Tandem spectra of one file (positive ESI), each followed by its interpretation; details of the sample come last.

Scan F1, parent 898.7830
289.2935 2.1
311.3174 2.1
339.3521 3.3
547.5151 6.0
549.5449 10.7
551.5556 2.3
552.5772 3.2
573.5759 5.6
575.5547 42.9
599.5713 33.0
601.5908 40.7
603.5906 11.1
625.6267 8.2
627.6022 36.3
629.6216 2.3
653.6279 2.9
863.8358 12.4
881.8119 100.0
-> Best ion formula, uncertain: C57H104NO6+. A better scan would help confirm this. It comes off at 1651 s.

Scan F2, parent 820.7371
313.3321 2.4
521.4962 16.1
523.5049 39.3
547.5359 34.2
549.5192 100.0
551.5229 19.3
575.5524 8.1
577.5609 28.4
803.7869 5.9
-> Best ion formula, uncertain: C51H98NO6+. A better scan would help confirm this. It comes off at 1651 s.

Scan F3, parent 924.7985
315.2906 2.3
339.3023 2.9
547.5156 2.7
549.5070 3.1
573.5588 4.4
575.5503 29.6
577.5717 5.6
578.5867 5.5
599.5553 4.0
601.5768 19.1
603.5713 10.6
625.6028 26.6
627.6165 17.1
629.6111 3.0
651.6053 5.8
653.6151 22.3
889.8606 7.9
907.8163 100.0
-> Best ion formula, uncertain: C59H106NO6+. A better scan would help confirm this. It comes off at 1655 s.

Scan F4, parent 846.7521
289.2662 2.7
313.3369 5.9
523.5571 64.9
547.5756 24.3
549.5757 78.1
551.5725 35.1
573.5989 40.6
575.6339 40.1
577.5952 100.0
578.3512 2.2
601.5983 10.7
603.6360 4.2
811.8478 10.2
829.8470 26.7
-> Best ion formula, uncertain: C53H100NO6+. A better scan would help confirm this. It comes off at 1655 s.

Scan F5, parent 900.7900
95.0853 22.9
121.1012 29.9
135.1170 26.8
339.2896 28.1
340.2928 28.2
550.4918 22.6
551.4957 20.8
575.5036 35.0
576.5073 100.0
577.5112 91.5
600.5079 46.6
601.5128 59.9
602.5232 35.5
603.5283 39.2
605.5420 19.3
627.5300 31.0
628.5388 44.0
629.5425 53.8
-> Best ion formula, uncertain: C57H104NO6+. What was isolated is the M+2 isotope of that ion. It comes off at 1655 s.

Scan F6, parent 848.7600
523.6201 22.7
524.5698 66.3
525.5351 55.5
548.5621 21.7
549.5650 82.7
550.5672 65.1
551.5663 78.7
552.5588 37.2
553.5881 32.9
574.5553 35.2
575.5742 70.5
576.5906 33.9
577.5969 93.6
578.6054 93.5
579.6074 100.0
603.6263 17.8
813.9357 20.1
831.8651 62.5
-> Best ion formula, uncertain: C53H100NO6+. What was isolated is the M+2 isotope of that ion. It comes off at 1655 s.

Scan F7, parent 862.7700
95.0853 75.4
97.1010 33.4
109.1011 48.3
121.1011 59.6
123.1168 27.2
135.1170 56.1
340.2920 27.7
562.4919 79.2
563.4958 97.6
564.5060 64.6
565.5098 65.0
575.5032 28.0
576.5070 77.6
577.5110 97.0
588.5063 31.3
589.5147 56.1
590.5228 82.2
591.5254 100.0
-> Low-mass fragments fit 135.1170 C10H15+, 123.1168 C9H15+, 121.1011 C9H13+, 109.1011 C8H13+, 97.1010 C7H13+, 95.0853 C7H11+. It comes off at 1657 s.

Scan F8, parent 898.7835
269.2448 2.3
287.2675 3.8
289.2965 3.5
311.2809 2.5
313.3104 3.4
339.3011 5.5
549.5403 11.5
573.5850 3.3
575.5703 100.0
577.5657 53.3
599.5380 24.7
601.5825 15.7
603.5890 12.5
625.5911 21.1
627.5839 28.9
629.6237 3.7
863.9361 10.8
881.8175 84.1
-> Best ion formula, uncertain: C57H104NO6+. Much of the strong signal is not assigned to this ion. It comes off at 1659 s.

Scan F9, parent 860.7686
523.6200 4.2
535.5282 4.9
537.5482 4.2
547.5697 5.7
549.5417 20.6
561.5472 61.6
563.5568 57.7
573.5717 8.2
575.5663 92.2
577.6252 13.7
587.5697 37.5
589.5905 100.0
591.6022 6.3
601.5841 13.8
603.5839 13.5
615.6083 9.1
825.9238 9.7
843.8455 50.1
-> Best ion formula, uncertain: C54H102NO6+. It comes off at 1659 s.

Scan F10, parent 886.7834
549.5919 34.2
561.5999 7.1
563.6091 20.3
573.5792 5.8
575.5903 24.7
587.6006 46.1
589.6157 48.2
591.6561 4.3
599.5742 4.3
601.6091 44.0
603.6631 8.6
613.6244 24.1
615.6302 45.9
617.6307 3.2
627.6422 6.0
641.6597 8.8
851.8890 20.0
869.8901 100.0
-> Best ion formula, uncertain: C56H104NO6+. It comes off at 1661 s.

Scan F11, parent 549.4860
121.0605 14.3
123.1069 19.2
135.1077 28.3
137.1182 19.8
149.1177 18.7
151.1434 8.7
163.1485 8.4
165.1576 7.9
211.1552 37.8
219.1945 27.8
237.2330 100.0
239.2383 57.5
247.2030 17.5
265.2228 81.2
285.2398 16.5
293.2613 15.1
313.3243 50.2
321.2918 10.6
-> Composition C35H65O4+; not identified further. A better scan would help confirm this. Much of the strong signal is not assigned to this ion. It comes off at 1663 s.

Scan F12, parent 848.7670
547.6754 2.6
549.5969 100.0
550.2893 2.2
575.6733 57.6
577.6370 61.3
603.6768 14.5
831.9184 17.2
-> Best ion formula, uncertain: C53H102NO6+. It comes off at 1665 s.

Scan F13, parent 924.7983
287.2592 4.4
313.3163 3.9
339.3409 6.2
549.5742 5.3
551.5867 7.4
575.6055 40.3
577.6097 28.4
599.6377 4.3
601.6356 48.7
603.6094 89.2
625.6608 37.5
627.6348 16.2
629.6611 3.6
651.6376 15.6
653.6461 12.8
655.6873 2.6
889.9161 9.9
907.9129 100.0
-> Best ion formula, uncertain: C59H106NO6+. It comes off at 1665 s.

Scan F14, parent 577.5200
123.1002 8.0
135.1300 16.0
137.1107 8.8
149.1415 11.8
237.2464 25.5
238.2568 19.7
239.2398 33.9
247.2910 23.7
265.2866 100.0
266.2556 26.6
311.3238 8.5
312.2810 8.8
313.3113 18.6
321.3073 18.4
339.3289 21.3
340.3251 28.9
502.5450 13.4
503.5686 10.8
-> Best ion formula, uncertain: C37H69O4+. A better scan would help confirm this. It comes off at 1665 s.

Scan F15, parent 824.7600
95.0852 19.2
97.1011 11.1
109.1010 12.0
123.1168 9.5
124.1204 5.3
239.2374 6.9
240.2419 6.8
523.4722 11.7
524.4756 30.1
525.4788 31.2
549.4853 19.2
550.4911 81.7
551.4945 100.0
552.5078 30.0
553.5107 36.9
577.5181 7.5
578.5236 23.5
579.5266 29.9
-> Low-mass fragments fit 123.1168 C9H15+, 109.1010 C8H13+, 97.1011 C7H13+, 95.0852 C7H11+. It comes off at 1666 s.

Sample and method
Source: Homo sapiens
Instrument: LTQ Orbitrap Velos
Run details: material: hepatocarcinoma cell line cells; time: 72 h; method: lipidomics LC-MS/MS positive mode, LTQ Orbitrap Velos; treatment: Ebola virus infection; extract: chloroform/methanol lipid phase (MPLEx)
Dataset: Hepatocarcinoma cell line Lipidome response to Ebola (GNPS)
